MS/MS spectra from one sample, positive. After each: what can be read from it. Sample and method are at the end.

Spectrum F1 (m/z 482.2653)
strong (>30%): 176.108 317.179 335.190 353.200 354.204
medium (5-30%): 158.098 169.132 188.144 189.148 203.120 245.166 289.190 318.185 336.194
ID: No annotation. Retention time: 304 s.

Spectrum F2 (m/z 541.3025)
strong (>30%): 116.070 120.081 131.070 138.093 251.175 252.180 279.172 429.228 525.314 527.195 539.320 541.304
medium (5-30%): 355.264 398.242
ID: Tentative composition C29H41N4O6+. A better scan would help confirm this. Retention time: 305 s.

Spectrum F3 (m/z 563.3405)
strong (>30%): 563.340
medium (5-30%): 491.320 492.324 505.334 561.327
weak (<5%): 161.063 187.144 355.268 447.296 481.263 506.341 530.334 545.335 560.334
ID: Tentative composition C27H48N4NaO7+. A better scan would help confirm this. Retention time: 306 s.

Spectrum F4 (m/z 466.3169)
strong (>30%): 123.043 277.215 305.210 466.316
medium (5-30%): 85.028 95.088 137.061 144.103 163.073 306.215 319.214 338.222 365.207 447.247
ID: Assigned ions: 305.210 C19H29O3+, 277.215 C18H29O2+, 123.043 C7H7O2+, 85.028 C4H5O2+. Tentative composition C26H44NO6+. Retention time: 307 s.

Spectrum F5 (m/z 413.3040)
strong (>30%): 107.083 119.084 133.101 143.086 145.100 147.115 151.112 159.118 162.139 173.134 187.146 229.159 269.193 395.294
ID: Precursor loses H2O to 395.294. Composition C27H41O3+; not identified further. Retention time: 309 s.

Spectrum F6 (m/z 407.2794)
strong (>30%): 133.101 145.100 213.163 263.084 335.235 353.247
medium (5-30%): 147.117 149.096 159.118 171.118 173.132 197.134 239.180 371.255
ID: Precursor loses 3 H2O to 353.247. Composition C24H39O5+; not identified further. Retention time: 311 s.

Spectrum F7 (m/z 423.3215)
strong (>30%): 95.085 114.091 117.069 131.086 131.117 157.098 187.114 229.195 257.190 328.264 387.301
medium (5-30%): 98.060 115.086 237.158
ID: Precursor loses 2 H2O to 387.301. Tentative composition C24H43N2O4+. Retention time: 313 s.
Structure candidates for C24H42N2O4 [M+H]+, most likely first: CC(C)C(=O)C(CN)NC(=O)C(CC(=O)C1CCCC(C2CCCCC2)C1)C(C)O 15%; none of these 85%

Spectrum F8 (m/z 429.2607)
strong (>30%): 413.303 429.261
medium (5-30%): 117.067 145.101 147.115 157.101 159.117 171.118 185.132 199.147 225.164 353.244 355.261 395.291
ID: Precursor loses C2H2O3 to 355.261. Tentative composition C24H38NaO5+. Retention time: 314 s.

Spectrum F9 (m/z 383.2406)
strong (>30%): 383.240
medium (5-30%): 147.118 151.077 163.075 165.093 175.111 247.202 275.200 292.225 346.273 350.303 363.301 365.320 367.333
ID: Not annotated. Retention time: 316 s.

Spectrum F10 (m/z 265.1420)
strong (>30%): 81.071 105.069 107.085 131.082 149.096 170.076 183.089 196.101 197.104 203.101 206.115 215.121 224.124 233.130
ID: Tentative composition C15H21O4+. A better scan would help confirm this. Some main peaks are unassigned, so the spectrum may be mixed. Retention time: 317 s.

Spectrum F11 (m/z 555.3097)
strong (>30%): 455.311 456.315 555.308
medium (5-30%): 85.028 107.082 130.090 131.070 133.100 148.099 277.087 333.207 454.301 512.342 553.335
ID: Small ions: 133.100 C10H13+, 131.070 C6H11O3+, 85.028 C4H5O2+. Retention time: 318 s.

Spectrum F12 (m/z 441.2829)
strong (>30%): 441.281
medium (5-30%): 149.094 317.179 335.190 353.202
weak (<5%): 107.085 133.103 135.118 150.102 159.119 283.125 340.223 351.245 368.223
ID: Small ions: 150.102 C8H12N3+, 107.085 C8H11+. Retention time: 319 s.

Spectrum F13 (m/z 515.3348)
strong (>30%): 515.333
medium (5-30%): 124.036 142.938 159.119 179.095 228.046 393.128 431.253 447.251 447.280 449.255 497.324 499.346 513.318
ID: Precursor loses H2O to 497.324. Tentative composition C29H48NaO6+. Retention time: 319 s.

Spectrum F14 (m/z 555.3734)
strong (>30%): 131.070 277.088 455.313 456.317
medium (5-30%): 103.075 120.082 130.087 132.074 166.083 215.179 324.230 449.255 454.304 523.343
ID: Small ions: 131.070 C6H11O3+, 103.075 C5H11O2+. Retention time: 320 s.

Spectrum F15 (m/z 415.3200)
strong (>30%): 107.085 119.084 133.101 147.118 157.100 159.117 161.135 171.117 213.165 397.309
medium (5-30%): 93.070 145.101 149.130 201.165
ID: Precursor loses H2O to 397.309. Main product ions: 397.309 C27H41O2+, 133.101 C10H13+. Composition C27H43O3+; not identified further. Retention time: 320 s.

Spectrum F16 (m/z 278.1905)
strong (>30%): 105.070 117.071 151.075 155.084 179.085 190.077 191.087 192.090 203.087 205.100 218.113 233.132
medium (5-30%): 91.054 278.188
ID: Precursor loses C2H7N to 233.132. Composition C20H24N+; not identified further. Retention time: 322 s.

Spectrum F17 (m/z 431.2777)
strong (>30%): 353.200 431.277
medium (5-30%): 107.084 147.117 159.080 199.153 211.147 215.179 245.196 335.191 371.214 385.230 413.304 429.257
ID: Composition C24H40NaO5+; not identified further. A better scan would help confirm this. Retention time: 322 s.

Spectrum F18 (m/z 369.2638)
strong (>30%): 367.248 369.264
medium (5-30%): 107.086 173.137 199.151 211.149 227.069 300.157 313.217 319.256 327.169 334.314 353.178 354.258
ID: Tentative composition C21H37O5+. Retention time: 325 s.

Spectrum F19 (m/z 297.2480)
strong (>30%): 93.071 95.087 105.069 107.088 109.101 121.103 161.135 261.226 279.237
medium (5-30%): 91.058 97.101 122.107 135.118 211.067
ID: Precursor loses H2O to 279.237, 2 H2O to 261.226. Small ions: 97.101 C7H13+. Retention time: 338 s.

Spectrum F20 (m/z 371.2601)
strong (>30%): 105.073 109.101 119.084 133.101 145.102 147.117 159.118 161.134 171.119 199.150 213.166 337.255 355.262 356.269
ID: Composition C24H35O3+; not identified further. A better scan would help confirm this. Some main peaks are unassigned, so the spectrum may be mixed. Retention time: 347 s.

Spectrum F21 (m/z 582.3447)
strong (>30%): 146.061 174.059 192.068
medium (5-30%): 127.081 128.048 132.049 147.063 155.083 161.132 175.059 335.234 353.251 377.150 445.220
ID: Ion C34H48NO7+, likely [M+H]+ of C34H47NO7; structure open. Class: Steroids and steroid derivatives. A better scan would help confirm this. Retention time: 348 s.
Structure candidates for C34H47NO7 [M+H]+, most likely first: CC(CCC(=O)O)C1CCC2C3C(O)CC4CC(OC(=O)CC5C(=O)Nc6ccccc65)CCC4(C)C3CC(O)C12C (in silico) 13%; none of these 87%

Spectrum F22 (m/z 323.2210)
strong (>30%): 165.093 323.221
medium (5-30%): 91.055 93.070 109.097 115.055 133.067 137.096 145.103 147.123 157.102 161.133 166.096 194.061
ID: Tentative composition C19H31O4+. A better scan would help confirm this. Some main peaks are unassigned, so the spectrum may be mixed. Retention time: 349 s.

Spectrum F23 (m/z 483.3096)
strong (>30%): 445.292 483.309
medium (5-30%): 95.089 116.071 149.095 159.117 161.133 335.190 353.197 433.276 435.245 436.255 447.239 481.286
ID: Small ions: 161.133 C12H17+, 159.117 C12H15+, 116.071 C5H10NO2+. Retention time: 350 s.

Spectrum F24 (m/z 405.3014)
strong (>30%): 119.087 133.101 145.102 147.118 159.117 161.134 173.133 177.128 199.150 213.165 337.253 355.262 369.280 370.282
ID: Precursor loses 2 H2O to 369.280. [M+H]+ of C25H40O4; a weak lead is COC(=O)CCC(C)C1CCC2C3CC(=O)C4CC(O)CCC4(C)C3CCC12C or something close to it. A better scan would help confirm this. Retention time: 351 s.
Structure candidates for C25H40O4 [M+H]+, most likely first: 7b-Hydroxy-3-oxo-5b-cholan-24-oate, COC(=O)CCC(C)C1CCC2C3C(O)CC4CC(=O)CCC4(C)C3CCC12C 16%; COC(=O)CCC(C)C1CCC2C3CC(=O)C4CC(O)CCC4(C)C3CCC12C 8%; none of these 76%

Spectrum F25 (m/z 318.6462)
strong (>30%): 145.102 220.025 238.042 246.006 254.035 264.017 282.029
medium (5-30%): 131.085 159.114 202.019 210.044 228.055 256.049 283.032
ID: Not annotated. Retention time: 354 s.

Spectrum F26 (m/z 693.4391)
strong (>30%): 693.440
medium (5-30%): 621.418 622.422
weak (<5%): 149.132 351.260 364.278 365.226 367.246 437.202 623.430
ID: Tentative composition C33H66NaO13+. This ion alone may not settle the call. Retention time: 355 s.

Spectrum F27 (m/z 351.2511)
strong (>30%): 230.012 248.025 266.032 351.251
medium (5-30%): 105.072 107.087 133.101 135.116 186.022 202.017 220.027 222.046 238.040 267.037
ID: Small ions: 135.116 C10H15+, 133.101 C10H13+. Retention time: 355 s.

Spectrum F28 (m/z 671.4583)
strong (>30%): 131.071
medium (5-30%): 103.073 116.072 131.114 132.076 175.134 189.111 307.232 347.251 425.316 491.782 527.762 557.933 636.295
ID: Tentative composition C33H67O13+. A better scan would help confirm this. Retention time: 358 s.
Structure candidates for C33H66O13 [M+H]+, most likely first: CC(O)COC(C)COC(C)COC(C)COC(C)COC(C)COC(C)COC(C)COC(C)COC(C)COCCC(=O)O 11%; none of these 89%

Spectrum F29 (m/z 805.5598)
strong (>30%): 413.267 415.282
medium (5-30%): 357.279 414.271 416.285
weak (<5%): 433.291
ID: [M+Na]+ of C48H78O8; a weak lead is CC(CCC(=O)O)C1CCC2C3C(O)CC4CC(OC(=O)CCC(C)C5CCC6C7C(O)CC8CC(O)CCC8(C)C7CC(O)C56C)CCC4(C)C3CCC12C or something close to it. This ion alone may not settle the call. Retention time: 365 s.

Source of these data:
Organism or sample type: Mus musculus
Acquired on: maXis
Sample metadata: time: d2 before treamtent; material: feces; treatment: drinking water only (control); treatment stage: Pre-treatment; method: C18 reverse phase, positive ESI LC-MS/MS
